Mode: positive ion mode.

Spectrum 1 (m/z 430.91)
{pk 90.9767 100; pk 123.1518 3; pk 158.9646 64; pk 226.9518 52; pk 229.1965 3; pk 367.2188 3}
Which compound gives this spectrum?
Reads as inorganic or metal-containing ion. Estimated probability 0.80. RT = 11.7 min

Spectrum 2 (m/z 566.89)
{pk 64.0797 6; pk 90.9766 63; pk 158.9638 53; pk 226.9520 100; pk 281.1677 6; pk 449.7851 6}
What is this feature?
Reads as inorganic or metal-containing ion. Estimated probability 0.80. RT = 11.7 min

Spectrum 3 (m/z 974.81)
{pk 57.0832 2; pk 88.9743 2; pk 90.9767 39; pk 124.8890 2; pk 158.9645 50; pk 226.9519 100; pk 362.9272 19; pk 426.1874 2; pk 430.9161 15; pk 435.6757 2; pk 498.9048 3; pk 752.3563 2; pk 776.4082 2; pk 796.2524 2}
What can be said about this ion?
Probably not a sample metabolite as such: salt cluster ion, C14H10O24F6Na13+. Estimated probability 0.88. RT = 11.8 min

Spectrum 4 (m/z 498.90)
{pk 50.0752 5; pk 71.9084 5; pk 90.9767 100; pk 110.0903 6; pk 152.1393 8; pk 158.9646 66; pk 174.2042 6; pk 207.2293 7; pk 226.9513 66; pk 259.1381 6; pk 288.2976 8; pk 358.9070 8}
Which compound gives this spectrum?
Probably not a sample metabolite as such: salt cluster ion, C7H3O10F6Na6+. Estimated probability 0.96. RT = 11.7 min

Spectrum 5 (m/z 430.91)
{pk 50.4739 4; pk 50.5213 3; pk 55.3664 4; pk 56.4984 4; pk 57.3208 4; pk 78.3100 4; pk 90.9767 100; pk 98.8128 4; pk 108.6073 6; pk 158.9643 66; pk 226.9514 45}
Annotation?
Reads as inorganic or metal-containing ion. Estimated probability 0.80. RT = 11.2 min

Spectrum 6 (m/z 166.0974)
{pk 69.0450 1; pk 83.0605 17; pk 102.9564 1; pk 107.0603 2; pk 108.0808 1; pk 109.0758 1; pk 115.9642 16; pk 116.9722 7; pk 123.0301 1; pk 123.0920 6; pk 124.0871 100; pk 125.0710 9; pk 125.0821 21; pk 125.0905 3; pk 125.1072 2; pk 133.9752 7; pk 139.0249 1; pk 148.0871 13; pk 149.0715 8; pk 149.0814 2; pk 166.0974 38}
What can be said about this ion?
No confident formula. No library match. RT = 11.8 min

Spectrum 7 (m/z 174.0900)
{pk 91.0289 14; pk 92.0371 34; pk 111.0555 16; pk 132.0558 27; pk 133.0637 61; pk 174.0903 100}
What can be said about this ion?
No confident formula. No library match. RT = 11.6 min

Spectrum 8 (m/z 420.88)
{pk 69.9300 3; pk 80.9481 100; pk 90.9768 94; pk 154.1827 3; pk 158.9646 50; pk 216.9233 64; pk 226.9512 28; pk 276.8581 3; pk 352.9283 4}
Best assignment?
Reads as inorganic or metal-containing ion. Estimated probability 0.80. RT = 11.8 min

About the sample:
Acquired on: Q Exactive
Sample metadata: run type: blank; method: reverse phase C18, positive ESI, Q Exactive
Title: ABX 3D Mouse Plates 1-16
